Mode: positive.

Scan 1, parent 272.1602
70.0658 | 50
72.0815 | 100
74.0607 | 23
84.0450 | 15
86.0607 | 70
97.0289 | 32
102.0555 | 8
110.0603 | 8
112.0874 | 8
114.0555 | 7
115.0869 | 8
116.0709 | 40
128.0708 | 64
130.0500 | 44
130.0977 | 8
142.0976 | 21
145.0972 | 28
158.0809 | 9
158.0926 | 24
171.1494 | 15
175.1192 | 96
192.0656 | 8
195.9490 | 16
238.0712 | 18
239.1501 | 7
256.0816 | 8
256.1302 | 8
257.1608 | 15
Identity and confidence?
Ion formula probably C12H22N3O4+. Estimated probability 0.63. Observed at 131 s.
Fragment ions: 256.1302 C11H18N3O4+ loss of CH4; 171.1494 C9H19N2O+ loss of C3H3NO3; 158.0926 C6H12N3O2+ loss of C6H10O2; 158.0809 C7H12NO3+ loss of C5H10N2O; 145.0972 C6H13N2O2+ loss of C6H9NO2; 142.0976 C6H12N3O+ loss of C6H10O3; 130.0977 C5H12N3O+ loss of C7H10O3; 130.0500 C5H8NO3+ loss of C7H14N2O; 128.0708 C6H10NO2+ loss of C6H12N2O2; 116.0709 C5H10NO2+ loss of C7H12N2O2; 115.0869 C5H11N2O+ loss of C7H11NO3; 114.0555 C5H8NO2+ loss of C7H14N2O2; 112.0874 C5H10N3+ loss of C7H12O4; 110.0603 C6H8NO+ loss of C6H14N2O3; 102.0555 C4H8NO2+ loss of C8H14N2O2; 97.0289 C5H5O2+ loss of C7H17N3O2; 86.0607 C4H8NO+ loss of C8H14N2O3; 84.0450 C4H6NO+ loss of C8H16N2O3; 74.0607 C3H8NO+ loss of C9H14N2O3; 72.0815 C4H10N+; 70.0658 C4H8N+

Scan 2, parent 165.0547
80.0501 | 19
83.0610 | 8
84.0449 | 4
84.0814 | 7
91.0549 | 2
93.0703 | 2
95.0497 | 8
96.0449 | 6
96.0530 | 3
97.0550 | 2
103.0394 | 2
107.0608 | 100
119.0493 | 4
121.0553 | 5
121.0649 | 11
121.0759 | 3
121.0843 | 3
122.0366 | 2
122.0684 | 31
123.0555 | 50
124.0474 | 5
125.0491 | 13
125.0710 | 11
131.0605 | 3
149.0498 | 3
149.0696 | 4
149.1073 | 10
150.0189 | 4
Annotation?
Ion formula probably C9H9O3+. Some main peaks are unassigned, so the spectrum may be mixed. Observed at 132 s.

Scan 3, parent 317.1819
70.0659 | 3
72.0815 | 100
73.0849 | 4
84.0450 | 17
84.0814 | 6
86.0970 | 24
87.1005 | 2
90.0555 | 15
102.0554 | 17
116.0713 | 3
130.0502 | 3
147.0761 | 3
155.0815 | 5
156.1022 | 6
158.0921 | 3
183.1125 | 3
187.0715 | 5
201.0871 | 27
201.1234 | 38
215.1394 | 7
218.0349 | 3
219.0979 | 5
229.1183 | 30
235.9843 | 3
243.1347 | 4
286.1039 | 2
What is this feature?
Ion formula probably C13H25N4O5+. A better scan would help confirm this. Estimated probability 0.74. Observed at 132 s.
Possible structures for C13H24N4O5 [M+H]+ (probability): Leu-Gly-Gln, CC(C)CC(N)C(=O)NCC(=O)NC(CCC(N)=O)C(=O)O: 0.09; Ile-Gly-Gln, CCC(C)C(N)C(=O)NCC(=O)NC(CCC(N)=O)C(=O)O: 0.06; Leu-Gln-Gly, CC(C)CC(N)C(=O)NC(CCC(N)=O)C(=O)NCC(=O)O: 0.03; not listed: 0.82
Fragment ions: 243.1347 C11H19N2O4+ loss of C2H6N2O; 229.1183 C10H17N2O4+ loss of C3H8N2O; 219.0979 C8H15N2O5+ loss of C5H10N2; 215.1394 C10H19N2O3+ loss of C3H6N2O2; 201.1234 C9H17N2O3+ loss of C4H8N2O2; 201.0871 C8H13N2O4+ loss of C5H12N2O; 187.0715 C7H11N2O4+ loss of C6H14N2O; 156.1022 C8H14NO2+ loss of C5H11N3O3; 155.0815 C7H11N2O2+ loss of C6H14N2O3; 102.0554 C4H8NO2+; 90.0555 C3H8NO2+; 86.0970 C5H12N+; 84.0814 C5H10N+; 84.0450 C4H6NO+; 72.0815 C4H10N+

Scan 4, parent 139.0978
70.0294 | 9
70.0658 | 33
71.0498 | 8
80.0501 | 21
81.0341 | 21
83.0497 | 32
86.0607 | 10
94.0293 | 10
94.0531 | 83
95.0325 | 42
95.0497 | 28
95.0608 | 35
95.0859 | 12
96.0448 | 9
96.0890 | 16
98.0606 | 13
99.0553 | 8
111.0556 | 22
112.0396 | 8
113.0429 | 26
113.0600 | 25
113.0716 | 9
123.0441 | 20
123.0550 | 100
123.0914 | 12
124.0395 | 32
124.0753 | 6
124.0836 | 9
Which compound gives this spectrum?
Ion formula C6H11N4+; adduct and structure open. A better scan would help confirm this. Some main peaks are unassigned, so the spectrum may be mixed. Observed at 133 s.

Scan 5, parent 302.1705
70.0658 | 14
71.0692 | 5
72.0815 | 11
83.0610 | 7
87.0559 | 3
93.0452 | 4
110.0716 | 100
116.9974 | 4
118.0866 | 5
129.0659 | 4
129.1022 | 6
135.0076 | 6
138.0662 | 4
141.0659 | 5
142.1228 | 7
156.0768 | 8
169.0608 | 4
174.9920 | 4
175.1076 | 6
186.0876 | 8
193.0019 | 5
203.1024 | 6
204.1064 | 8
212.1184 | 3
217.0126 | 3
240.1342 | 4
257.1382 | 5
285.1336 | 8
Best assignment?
Ion formula probably C13H24N3O5+. Class: Carboxylic acids and derivatives. Estimated probability 0.60. Observed at 133 s.
Possible structures for C13H23N3O5 [M+H]+ (probability): COCCOCCOCCOC(=O)C(N)Cc1cnc[nH]1: 0.29; not listed: 0.71
Fragment ions: 240.1342 C11H18N3O3+ loss of C2H6O2; 203.1024 C8H15N2O4+ loss of C5H9NO; 186.0876 C7H12N3O3+ loss of C6H12O2; 175.1076 C7H15N2O3+ loss of C6H9NO2; 169.0608 C7H9N2O3+ loss of C6H15NO2; 156.0768 C6H10N3O2+ loss of C7H14O3; 142.1228 C8H16NO+ loss of C5H8N2O4; 141.0659 C6H9N2O2+ loss of C7H15NO3; 129.1022 C6H13N2O+ loss of C7H11NO4; 118.0866 C5H12NO2+ loss of C8H12N2O3; 110.0716 C5H8N3+ loss of C8H16O5; 93.0452 C5H5N2+; 83.0610 C4H7N2+; 72.0815 C4H10N+; 70.0658 C4H8N+

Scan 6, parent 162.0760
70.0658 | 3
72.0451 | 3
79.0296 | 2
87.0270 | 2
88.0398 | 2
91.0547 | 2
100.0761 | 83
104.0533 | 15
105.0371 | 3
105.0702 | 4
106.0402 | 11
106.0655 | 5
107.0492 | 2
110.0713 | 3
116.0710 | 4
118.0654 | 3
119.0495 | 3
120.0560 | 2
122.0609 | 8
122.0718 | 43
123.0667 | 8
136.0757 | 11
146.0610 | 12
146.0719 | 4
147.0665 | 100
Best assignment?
Ion C6H12NO4+, likely [M+H]+ of C6H11NO4; structure open. Observed at 134 s.

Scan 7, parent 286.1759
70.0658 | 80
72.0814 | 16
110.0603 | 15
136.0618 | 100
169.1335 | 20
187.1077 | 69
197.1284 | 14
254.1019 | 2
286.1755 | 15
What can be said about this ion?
Ion C13H24N3O4+, likely [M+H]+ of C13H23N3O4; structure open. Estimated probability 0.97. Observed at 134 s.
Possible structures for C13H23N3O4 [M+H]+ (probability): Val-Pro-Ala, CC(NC(=O)C1CCCN1C(=O)C(N)C(C)C)C(=O)O: 0.46; not listed: 0.54
Fragment ions: 286.1755 C13H24N3O4+ (precursor); 197.1284 C10H17N2O2+ loss of C3H7NO2; 187.1077 C8H15N2O3+ loss of C5H9NO; 169.1335 C9H17N2O+ loss of C4H7NO3; 110.0603 C6H8NO+ loss of C7H16N2O3; 72.0814 C4H10N+; 70.0658 C4H8N+

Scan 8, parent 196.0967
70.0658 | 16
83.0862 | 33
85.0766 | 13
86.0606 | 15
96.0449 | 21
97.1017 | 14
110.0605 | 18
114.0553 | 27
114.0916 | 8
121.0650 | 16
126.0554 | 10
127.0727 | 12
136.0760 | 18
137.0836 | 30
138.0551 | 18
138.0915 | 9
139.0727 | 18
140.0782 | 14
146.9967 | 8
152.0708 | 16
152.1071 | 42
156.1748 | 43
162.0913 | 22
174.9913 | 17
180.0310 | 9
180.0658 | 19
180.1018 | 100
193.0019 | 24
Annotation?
Ion C10H14NO3+, likely [M+H]+ of C10H13NO3; structure open. Estimated probability 0.84. Observed at 135 s.
Possible structures for C10H13NO3 [M+H]+ (probability): fenacetinol, CCOc1ccc(NC(=O)CO)cc1: 0.06; Formoxazine, CC(C)C1Cn2ccc(O)c2C(=O)O1: 0.04; not listed: 0.90
Fragment ions: 180.0658 C9H10NO3+ loss of CH4; 152.1071 C9H14NO+ loss of CO2; 152.0708 C8H10NO2+ loss of C2H4O; 138.0915 C8H12NO+ loss of C2H2O2; 138.0551 C7H8NO2+ loss of C3H6O; 137.0836 C8H11NO+•; 136.0760 C8H10NO+ loss of C2H4O2; 126.0554 C6H8NO2+ loss of C4H6O; 121.0650 C8H9O+ loss of C2H5NO2; 114.0916 C6H12NO+ loss of C4H2O2; 114.0553 C5H8NO2+ loss of C5H6O; 110.0605 C6H8NO+ loss of C4H6O2; 97.1017 C7H13+ loss of C3HNO3; 96.0449 C5H6NO+ loss of C5H8O2; 86.0606 C4H8NO+ loss of C6H6O2; 83.0862 C6H11+ loss of C4H3NO3; 70.0658 C4H8N+ loss of C6H6O3

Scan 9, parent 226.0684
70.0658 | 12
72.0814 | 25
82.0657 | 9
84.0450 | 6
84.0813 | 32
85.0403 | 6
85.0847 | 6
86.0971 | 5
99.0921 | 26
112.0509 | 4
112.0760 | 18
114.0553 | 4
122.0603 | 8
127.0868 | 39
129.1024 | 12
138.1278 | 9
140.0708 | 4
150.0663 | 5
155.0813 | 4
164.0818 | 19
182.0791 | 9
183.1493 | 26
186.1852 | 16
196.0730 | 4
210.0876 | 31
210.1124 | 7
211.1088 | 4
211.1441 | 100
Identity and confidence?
Ion formula probably C8H13NNaO5+. This ion alone may not settle the call. Some main peaks are unassigned, so the spectrum may be mixed. Observed at 136 s.

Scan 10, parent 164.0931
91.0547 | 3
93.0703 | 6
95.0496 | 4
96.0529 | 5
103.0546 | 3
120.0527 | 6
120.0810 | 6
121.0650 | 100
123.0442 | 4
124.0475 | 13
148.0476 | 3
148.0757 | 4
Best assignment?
Ion formula C7H10N5+; adduct and structure open. A better scan would help confirm this. Some main peaks are unassigned, so the spectrum may be mixed. Observed at 136 s.

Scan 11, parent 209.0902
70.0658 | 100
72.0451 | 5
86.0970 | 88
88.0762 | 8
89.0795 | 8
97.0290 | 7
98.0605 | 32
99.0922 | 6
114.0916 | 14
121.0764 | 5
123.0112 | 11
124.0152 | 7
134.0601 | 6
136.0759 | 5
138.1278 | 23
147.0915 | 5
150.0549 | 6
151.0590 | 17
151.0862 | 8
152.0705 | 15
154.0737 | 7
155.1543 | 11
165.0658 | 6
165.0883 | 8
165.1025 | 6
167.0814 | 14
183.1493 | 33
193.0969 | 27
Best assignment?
Ion formula probably C8H14N2NaO3+. This ion alone may not settle the call. Estimated probability 0.84. Observed at 137 s.
Fragment ions: 167.0814 C8H11N2O2+ loss of H3NaO; 152.0705 C8H10NO2+ loss of H4NNaO; 151.0862 C8H11N2O+ loss of H3NaO2; 150.0549 C8H8NO2+ loss of H6NNaO; 136.0759 C8H10NO+ loss of H4NNaO2; 134.0601 C8H8NO+ loss of H6NNaO2; 121.0764 C7H9N2+ loss of CH5NaO3; 114.0916 C6H12NO+ loss of C2H2NNaO2; 99.0922 C5H11N2+ loss of C3H3NaO3; 98.0605 C5H8NO+ loss of C3H6NNaO2; 97.0290 C5H5O2+ loss of C3H9N2NaO; 88.0762 C4H10NO+ loss of C4H4NNaO2; 86.0970 C5H12N+ loss of C3H2NNaO3; 72.0451 C3H6NO+ loss of C5H8NNaO2; 70.0658 C4H8N+ loss of C4H6NNaO3

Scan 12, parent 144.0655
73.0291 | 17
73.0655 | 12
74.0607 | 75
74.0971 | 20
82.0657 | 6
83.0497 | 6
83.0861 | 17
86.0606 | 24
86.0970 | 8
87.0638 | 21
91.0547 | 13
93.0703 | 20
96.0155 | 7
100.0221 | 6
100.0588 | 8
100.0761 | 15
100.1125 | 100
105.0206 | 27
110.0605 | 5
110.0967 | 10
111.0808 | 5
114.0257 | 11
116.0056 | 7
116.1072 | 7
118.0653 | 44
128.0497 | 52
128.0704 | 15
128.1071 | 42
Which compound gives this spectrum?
Ion formula C6H10NO3+; adduct and structure open. Some main peaks are unassigned, so the spectrum may be mixed. Observed at 137 s.

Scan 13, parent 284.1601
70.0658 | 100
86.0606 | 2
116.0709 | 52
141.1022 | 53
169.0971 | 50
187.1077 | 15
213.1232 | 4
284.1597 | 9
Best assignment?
[M+H]+ of C13H21N3O4; probably Pro-Ala-Pro, CC(NC(=O)C1CCCN1)C(=O)N1CCCC1C(=O)O or a near isomer. Estimated probability 0.73. Observed at 138 s.
Possible structures for C13H21N3O4 [M+H]+ (probability): Pro-Ala-Pro, CC(NC(=O)C1CCCN1)C(=O)N1CCCC1C(=O)O: 0.73; Ala-Pro-Pro, CC(N)C(=O)N1CCCC1C(=O)N1CCCC1C(=O)O: 0.04; not listed: 0.23
Fragment ions: 284.1597 C13H22N3O4+ (precursor); 213.1232 C10H17N2O3+ loss of C3H5NO; 187.1077 C8H15N2O3+ loss of C5H7NO; 169.0971 C8H13N2O2+ loss of C5H9NO2; 141.1022 C7H13N2O+ loss of C6H9NO3; 116.0709 C5H10NO2+ loss of C8H12N2O2; 70.0658 C4H8N+

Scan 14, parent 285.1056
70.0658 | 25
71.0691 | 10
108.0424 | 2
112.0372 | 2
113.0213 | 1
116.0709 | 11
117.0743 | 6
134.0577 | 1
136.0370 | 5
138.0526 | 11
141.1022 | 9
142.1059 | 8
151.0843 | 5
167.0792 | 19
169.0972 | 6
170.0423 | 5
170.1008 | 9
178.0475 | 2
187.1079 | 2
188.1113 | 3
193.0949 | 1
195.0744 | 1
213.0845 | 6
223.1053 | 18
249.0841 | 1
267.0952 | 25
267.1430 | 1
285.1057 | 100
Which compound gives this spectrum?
Ion C10H18N2NaO6+, likely [M+Na]+ of C10H18N2O6; structure open. Estimated probability 0.84. Observed at 141 s.
Fragment ions: 285.1057 C10H18N2NaO6+ (precursor); 267.0952 C10H16N2NaO5+ loss of H2O; 223.1053 C9H16N2NaO3+ loss of CH2O3; 213.0845 C7H14N2NaO4+ loss of C3H4O2; 195.0744 C7H12N2NaO3+ loss of C3H6O3; 193.0949 C8H14N2NaO2+ loss of C2H4O4; 187.1079 C8H15N2O3+ loss of C2H3NaO3; 178.0475 C7H9NNaO3+ loss of C3H9NO3; 170.0423 C5H9NNaO4+ loss of C5H9NO2; 169.0972 C8H13N2O2+ loss of C2H5NaO4; 167.0792 C6H12N2NaO2+ loss of C4H6O4; 151.0843 C6H12N2NaO+ loss of C4H6O5; 141.1022 C7H13N2O+ loss of C3H5NaO5; 138.0526 C5H9NNaO2+ loss of C5H9NO4; 136.0370 C5H7NNaO2+ loss of C5H11NO4; 134.0577 C6H9NNaO+ loss of C4H9NO5; 116.0709 C5H10NO2+ loss of C5H8NNaO4; 112.0372 C3H7NNaO2+ loss of C7H11NO4; 108.0424 C4H7NNaO+ loss of C6H11NO5; 70.0658 C4H8N+

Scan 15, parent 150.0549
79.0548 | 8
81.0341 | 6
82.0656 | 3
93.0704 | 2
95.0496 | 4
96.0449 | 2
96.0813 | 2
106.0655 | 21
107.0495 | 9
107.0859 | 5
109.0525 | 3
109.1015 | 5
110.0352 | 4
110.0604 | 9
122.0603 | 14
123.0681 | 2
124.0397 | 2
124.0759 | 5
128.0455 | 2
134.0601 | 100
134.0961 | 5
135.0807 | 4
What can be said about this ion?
Ion formula C8H8NO2+; adduct and structure open. Observed at 141 s.

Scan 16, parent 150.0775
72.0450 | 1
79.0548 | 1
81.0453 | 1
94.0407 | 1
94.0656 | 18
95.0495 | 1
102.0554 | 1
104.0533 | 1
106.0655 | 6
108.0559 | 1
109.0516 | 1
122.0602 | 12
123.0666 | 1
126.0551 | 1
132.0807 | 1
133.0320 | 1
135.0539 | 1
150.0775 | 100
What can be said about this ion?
Ion C6H8N5+, likely [M+H]+ of C6H7N5; structure open. Observed at 143 s.

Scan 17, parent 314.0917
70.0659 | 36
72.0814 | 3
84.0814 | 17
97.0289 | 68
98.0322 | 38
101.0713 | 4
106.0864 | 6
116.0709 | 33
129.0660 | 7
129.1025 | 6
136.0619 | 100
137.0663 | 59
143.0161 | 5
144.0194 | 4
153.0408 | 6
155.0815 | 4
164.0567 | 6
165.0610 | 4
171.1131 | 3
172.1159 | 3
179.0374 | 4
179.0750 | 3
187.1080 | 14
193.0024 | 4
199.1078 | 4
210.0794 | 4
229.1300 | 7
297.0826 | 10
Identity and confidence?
[M+H]+ of C11H15N5O4S; a weak lead is 5'-Deoxy-5'-(methylsulfinyl)adenosine, C[S+]([O-])CC1OC(n2cnc3c(N)ncnc32)C(O)C1O or something close to it. Class: 5'-deoxyribonucleosides. Estimated probability 0.69. Observed at 143 s.
Possible structures for C11H15N5O4S [M+H]+ (probability): 5'-Deoxy-5'-(methylsulfinyl)adenosine, C[S+]([O-])CC1OC(n2cnc3c(N)ncnc32)C(O)C1O: 0.34; not listed: 0.66
Fragment ions: 199.1078 C9H15N2O3+ loss of C2HN3OS; 187.1080 C8H15N2O3+ loss of C3HN3OS; 164.0567 C6H6N5O+ loss of C5H10O3S; 153.0408 C5H5N4O2+ loss of C6H11NO2S; 143.0161 C6H7O2S+ loss of C5H9N5O2; 136.0619 C5H6N5+ loss of C6H10O4S; 129.1025 C6H13N2O+ loss of C5H3N3O3S; 129.0660 C5H9N2O2+ loss of C6H7N3O2S; 116.0709 C5H10NO2+ loss of C6H6N4O2S; 106.0864 C4H12NO2+; 97.0289 C5H5O2+; 84.0814 C5H10N+; 70.0659 C4H8N+

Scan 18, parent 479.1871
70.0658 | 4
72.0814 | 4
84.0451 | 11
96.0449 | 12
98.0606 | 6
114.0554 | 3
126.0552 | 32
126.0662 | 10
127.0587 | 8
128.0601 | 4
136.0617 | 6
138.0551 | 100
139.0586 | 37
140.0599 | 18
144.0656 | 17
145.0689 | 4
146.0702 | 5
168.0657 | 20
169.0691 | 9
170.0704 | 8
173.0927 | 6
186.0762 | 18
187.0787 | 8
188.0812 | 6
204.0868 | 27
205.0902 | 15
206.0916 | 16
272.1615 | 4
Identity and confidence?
[M+H-H2O]+ of C19H32N2O13; probably (NAG)(NAM)-None, CC(=O)NC1C(OC2C(CO)OC(O)C(NC(C)=O)C2OC(C)C(=O)O)OC(CO)C(O)C1O or a near isomer. Estimated probability 0.78. Observed at 145 s.
Possible structures (probability): (NAG)(NAM)-None, CC(=O)NC1C(OC2C(CO)OC(O)C(NC(C)=O)C2OC(C)C(=O)O)OC(CO)C(O)C1O as [M+H-H2O]+: 0.12; (NAG)(anNAM)-None, CC(=O)NC1C(OC2C3COC(O3)C(NC(C)=O)C2OC(C)C(=O)O)OC(CO)C(O)C1O as [M+H]+: 0.04; not listed: 0.84
Fragment ions: 204.0868 C8H14NO5+; 186.0762 C8H12NO4+; 173.0927 C7H13N2O3+; 168.0657 C8H10NO3+; 144.0656 C6H10NO3+; 138.0551 C7H8NO2+; 136.0617 C4H10NO4+; 126.0552 C6H8NO2+; 98.0606 C5H8NO+; 96.0449 C5H6NO+; 84.0451 C4H6NO+; 70.0658 C4H8N+

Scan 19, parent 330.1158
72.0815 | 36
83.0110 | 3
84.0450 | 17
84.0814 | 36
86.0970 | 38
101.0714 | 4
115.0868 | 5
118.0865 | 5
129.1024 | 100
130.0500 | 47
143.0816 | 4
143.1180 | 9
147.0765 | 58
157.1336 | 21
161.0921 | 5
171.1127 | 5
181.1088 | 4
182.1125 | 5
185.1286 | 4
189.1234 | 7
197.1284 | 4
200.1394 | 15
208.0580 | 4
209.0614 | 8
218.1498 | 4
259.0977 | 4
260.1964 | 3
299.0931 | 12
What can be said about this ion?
Ion formula C12H21NNaO8+; adduct and structure open. A better scan would help confirm this. Some main peaks are unassigned, so the spectrum may be mixed. Observed at 146 s.

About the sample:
Species: Streptomyces scabies
Acquired on: Q Exactive
Genotype: knockout
Extract: methanol
Medium: MYM
Project: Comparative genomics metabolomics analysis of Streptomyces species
